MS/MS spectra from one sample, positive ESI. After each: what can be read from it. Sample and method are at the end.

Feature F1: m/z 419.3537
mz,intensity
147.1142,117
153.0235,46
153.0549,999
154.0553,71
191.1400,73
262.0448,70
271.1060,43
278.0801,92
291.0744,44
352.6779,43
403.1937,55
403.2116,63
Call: Likely formula C27H46O3 ([M+H]+, ion C27H47O3+). A better scan would help confirm this. tR 15.4 min.
Structure candidates for C27H46O3 [M+H]+, most likely first: 0.07 CCCCCCCCCCCCCCCCCCCCC1=CC(=O)C=C(OC)C1=O (in silico); 0.03 COc1c(O)cc(O)cc1CCC(C)CCCC(C)CCCC(C)CCC=C(C)C; 0.90 not listed
Assigned peaks: 153.0549: C8H9O3+

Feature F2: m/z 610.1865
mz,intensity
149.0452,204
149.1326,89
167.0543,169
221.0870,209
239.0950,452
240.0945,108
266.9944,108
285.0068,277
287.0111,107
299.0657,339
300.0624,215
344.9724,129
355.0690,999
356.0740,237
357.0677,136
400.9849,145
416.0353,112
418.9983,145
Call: Reads as siloxane background ion. A better scan would help confirm this. tR 15.4 min.

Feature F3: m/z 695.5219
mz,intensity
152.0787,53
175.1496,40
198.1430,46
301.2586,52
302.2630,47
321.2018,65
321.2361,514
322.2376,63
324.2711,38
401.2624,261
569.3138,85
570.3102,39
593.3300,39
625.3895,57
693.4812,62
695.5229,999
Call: The ion is C42H72NaO6+. Another ion of the same compound would help confirm this. tR 15.5 min.

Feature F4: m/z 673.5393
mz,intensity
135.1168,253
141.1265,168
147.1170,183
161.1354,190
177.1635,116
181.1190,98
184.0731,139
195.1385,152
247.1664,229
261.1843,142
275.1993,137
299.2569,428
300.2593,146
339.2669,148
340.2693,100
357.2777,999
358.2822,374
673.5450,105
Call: Tentatively CCCCCCCCC=CCCCCCCCC(=O)OC1CCC2(C)C(C1)CC(O)C1C2CC(O)C2(C)C(C(C)CCC(=O)O)CCC12 or a related isomer (C42H72O6, [M+H]+). tR 15.5 min.
Assigned peaks: 135.1168: C10H15+; 141.1265: C9H17O+; 147.1170: C11H15+; 177.1635: C13H21+; 184.0731: C9H12O4+•; 195.1385: C12H19O2+; 261.1843: C17H25O2+; 275.1993: C18H27O2+; 299.2569: C18H35O3+; 339.2669: C24H35O+; 357.2777: C24H37O2+; 673.5450: precursor

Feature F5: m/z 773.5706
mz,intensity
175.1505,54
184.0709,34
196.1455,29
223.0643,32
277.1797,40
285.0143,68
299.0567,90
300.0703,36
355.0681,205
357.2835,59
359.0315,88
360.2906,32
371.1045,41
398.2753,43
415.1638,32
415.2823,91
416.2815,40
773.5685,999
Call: Best ion formula, uncertain: C48H78NaO6+. Another ion of the same compound would help confirm this. tR 15.8 min.

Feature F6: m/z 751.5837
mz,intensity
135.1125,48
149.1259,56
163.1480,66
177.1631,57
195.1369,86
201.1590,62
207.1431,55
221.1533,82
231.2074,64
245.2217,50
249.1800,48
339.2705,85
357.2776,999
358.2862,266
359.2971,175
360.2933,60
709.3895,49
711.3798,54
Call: Best ion formula, uncertain: C48H79O6+. A better scan would help confirm this. tR 15.8 min.
Assigned peaks: 163.1480: C12H19+; 177.1631: C13H21+; 195.1369: C12H19O2+; 221.1533: C14H21O2+; 357.2776: C24H37O2+; 358.2862: C24H38O2+•

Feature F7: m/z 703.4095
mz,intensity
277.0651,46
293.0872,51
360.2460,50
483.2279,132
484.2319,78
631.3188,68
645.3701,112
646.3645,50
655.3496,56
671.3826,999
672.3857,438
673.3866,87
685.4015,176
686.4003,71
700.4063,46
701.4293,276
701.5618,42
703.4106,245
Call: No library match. No confident formula. Losses from the precursor: H2O to 685.4015, CH4O to 671.3826. tR 16.2 min.

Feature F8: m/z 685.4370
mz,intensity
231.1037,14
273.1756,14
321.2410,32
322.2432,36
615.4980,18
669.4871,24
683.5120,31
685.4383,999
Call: Best ion formula, uncertain: C42H63NaO4P+. Another ion of the same compound would help confirm this. tR 16.5 min.

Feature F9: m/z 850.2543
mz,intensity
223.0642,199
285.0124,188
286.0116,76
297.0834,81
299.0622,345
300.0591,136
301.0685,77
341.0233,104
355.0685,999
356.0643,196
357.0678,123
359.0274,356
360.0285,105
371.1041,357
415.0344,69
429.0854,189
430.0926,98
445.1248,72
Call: Reads as siloxane background ion. tR 16.5 min.

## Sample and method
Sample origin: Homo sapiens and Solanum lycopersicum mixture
Acquired on: maXis
Run details: serum percent: 40; extract: 70/30 methanol/water, SPE Oasis HLB; material: mixture of human serum (NIST SRM 1950), human fecal extracts and tomato seedling extract
Data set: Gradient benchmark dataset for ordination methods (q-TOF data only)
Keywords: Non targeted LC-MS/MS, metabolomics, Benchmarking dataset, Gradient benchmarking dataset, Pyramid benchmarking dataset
